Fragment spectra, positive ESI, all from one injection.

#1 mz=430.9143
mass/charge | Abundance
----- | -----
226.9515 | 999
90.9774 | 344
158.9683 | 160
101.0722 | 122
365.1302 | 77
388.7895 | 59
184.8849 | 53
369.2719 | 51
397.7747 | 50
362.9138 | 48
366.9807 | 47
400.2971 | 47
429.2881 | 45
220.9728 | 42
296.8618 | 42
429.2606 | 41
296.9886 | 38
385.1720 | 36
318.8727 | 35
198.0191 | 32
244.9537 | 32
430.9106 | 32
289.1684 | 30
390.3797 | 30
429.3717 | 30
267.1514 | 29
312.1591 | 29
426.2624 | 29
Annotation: Likely inorganic or metal-containing ion. This scan alone may not settle the call. Eluted at 876 s.

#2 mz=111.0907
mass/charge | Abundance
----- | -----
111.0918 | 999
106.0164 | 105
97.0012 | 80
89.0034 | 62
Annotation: Ion formula probably C6H11N2+. Eluted at 854 s.

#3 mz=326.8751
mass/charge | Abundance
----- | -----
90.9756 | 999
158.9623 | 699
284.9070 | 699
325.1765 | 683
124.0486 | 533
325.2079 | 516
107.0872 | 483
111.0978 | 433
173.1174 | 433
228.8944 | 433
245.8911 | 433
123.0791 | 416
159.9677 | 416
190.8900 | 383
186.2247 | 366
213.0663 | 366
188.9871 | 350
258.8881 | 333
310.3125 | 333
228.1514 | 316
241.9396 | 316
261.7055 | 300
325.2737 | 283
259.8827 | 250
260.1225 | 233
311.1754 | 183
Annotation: Likely inorganic or metal-containing ion. This scan alone may not settle the call. Eluted at 863 s.

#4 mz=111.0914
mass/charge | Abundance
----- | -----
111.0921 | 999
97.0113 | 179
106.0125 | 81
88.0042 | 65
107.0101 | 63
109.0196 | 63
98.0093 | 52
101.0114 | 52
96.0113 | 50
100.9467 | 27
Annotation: Ion formula probably C6H11N2+. This scan alone may not settle the call. Eluted at 874 s.

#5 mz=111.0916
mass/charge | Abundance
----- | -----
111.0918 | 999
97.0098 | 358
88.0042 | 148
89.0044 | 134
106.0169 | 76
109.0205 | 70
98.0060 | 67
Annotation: Ion formula probably C6H11N2+. This scan alone may not settle the call. Eluted at 855 s.

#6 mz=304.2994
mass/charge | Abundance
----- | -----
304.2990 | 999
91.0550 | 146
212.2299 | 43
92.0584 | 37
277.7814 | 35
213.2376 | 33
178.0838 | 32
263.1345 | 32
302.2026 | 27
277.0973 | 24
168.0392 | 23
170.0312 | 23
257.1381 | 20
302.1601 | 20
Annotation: Ion formula probably C21H38N+. Eluted at 866 s.

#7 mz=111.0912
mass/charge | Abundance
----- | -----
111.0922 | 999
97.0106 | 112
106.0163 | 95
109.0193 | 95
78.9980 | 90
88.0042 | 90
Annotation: Ion formula probably C6H11N2+. Eluted at 853 s.

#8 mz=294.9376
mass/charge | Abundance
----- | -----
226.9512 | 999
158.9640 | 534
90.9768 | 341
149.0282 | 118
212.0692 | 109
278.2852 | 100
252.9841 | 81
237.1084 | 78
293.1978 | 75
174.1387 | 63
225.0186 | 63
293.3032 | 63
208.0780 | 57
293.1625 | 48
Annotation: Likely inorganic or metal-containing ion. Eluted at 873 s.

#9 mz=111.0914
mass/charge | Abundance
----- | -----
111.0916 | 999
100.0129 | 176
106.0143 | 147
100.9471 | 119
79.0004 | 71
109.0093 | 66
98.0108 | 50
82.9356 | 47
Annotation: Ion formula probably C6H11N2+. Eluted at 857 s.

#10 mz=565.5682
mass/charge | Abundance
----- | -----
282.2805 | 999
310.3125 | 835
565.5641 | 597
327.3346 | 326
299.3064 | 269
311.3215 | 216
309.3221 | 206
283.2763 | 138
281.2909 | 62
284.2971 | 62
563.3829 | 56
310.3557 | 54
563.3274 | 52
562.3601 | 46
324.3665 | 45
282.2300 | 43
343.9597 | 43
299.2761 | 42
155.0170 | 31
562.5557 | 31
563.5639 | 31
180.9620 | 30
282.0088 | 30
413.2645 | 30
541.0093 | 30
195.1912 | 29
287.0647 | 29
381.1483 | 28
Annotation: Composition C36H73N2O2+; not identified further. This scan alone may not settle the call. Eluted at 856 s.

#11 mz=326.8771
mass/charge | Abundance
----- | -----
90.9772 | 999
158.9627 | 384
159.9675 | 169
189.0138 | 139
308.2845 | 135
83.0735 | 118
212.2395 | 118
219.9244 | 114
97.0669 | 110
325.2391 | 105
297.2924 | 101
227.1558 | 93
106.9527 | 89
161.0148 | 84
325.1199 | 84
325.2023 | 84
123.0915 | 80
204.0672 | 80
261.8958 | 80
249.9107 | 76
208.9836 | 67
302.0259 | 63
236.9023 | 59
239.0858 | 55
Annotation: Likely salt cluster ion: C2H4O4Cl2F3Na3K+. This scan alone may not settle the call. Eluted at 876 s.

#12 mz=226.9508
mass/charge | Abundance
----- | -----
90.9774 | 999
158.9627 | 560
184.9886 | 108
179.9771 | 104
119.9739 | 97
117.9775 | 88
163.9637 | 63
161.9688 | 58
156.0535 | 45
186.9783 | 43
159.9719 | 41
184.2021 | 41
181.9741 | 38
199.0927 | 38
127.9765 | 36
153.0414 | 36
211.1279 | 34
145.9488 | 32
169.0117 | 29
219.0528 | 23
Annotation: Likely inorganic or metal-containing ion. Eluted at 872 s.

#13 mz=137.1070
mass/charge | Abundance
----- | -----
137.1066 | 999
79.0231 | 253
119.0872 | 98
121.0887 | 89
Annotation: Ion C8H13N2+, likely [M+H]+ of C8H12N2; structure open. Eluted at 866 s.

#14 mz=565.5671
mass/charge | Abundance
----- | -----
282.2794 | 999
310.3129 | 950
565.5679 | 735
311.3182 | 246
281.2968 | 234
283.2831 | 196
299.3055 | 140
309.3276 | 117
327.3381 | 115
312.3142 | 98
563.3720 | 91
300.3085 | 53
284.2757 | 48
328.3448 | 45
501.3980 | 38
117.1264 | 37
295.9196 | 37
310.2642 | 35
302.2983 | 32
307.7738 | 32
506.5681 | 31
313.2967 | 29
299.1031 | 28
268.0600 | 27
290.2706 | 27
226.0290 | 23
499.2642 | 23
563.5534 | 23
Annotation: Composition C36H73N2O2+; not identified further. This scan alone may not settle the call. Eluted at 859 s.

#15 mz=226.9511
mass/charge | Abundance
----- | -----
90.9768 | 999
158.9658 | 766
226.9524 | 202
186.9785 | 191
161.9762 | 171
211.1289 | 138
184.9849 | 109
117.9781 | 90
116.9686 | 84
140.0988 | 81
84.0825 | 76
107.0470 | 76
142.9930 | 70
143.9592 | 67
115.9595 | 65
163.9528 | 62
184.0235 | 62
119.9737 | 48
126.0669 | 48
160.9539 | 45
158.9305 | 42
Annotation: Likely inorganic or metal-containing ion. Eluted at 870 s.

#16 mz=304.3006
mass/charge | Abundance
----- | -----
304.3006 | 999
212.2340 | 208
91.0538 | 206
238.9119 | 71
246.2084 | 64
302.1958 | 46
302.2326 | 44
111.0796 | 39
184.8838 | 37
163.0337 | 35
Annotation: Ion formula probably C21H38N+. Eluted at 867 s.

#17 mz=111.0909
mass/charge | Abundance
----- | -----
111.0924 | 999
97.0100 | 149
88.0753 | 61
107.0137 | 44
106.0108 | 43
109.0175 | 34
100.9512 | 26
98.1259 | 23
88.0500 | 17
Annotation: Ion formula probably C6H11N2+. Eluted at 876 s.

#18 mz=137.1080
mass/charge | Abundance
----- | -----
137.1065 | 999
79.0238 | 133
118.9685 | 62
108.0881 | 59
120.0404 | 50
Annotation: Ion formula probably C8H13N2+. This scan alone may not settle the call. Eluted at 864 s.

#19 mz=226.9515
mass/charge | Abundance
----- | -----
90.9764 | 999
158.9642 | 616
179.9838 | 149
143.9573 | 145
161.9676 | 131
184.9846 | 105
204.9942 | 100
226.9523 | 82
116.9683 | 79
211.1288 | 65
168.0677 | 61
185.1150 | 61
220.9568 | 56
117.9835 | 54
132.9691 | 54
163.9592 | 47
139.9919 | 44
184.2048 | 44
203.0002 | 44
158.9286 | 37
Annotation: Likely inorganic or metal-containing ion. Eluted at 869 s.

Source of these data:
Acquired on: maXis
Run type: blank
Study: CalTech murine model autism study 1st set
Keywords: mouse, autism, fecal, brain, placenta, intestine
